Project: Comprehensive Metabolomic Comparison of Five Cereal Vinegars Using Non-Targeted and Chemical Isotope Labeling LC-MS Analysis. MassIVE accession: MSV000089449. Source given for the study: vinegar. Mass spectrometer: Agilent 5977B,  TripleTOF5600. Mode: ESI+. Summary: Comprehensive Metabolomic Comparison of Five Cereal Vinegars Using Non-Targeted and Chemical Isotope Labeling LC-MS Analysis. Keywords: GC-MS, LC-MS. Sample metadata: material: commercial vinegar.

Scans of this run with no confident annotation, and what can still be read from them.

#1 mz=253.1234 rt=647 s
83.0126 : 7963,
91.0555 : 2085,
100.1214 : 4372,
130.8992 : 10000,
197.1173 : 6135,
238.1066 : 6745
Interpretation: By mass alone: 91.0555 C7H7+, 83.0126 C4H3O2+.

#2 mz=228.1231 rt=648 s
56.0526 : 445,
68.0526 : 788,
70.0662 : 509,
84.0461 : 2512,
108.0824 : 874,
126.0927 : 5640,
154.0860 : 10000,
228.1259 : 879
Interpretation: Ion formula probably C11H18NO4+. The call may need more than this one scan. (p = 0.51).
Peaks:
m/z 70.0662 C4H8N+
m/z 154.0860 C8H12NO2+
m/z 228.1259 C11H18NO4+ (precursor)

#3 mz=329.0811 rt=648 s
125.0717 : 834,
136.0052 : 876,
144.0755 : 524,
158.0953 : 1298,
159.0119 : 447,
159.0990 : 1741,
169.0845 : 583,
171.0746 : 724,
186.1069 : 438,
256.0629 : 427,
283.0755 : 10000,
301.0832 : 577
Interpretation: Neutral losses: CH2O2 to 283.0755. By mass alone: 125.0717 C6H9N2O+.

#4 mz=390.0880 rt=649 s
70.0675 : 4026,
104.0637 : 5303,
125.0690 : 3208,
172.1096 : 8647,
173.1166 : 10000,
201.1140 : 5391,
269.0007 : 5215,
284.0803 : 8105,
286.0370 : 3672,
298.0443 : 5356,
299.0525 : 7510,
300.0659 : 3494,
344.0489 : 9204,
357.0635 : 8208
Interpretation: Neutral losses: C2H6O to 344.0489.

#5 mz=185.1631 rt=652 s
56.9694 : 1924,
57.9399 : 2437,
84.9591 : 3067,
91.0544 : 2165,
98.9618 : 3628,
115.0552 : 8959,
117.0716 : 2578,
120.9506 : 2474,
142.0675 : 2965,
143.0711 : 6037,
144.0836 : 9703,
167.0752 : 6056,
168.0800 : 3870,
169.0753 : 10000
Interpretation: No annotation.

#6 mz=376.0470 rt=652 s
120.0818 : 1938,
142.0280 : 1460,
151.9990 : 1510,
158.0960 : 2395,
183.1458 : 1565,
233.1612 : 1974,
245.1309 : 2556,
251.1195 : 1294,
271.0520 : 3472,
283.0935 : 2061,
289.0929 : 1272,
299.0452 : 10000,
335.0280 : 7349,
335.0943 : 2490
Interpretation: By mass alone: 120.0818 C8H10N+.

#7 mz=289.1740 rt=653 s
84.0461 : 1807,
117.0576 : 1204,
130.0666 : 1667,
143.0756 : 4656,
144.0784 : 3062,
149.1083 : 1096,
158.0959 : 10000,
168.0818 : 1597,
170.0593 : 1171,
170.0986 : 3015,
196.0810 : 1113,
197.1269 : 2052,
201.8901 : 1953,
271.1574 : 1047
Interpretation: Not annotated.

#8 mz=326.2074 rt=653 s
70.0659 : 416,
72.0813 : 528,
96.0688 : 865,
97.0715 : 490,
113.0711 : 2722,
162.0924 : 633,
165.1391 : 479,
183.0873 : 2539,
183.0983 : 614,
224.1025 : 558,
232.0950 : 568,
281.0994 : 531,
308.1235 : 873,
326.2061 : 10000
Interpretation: By mass alone: 165.1391 C10H17N2+, 113.0711 C5H9N2O+, 72.0813 C4H10N+, 70.0659 C4H8N+.
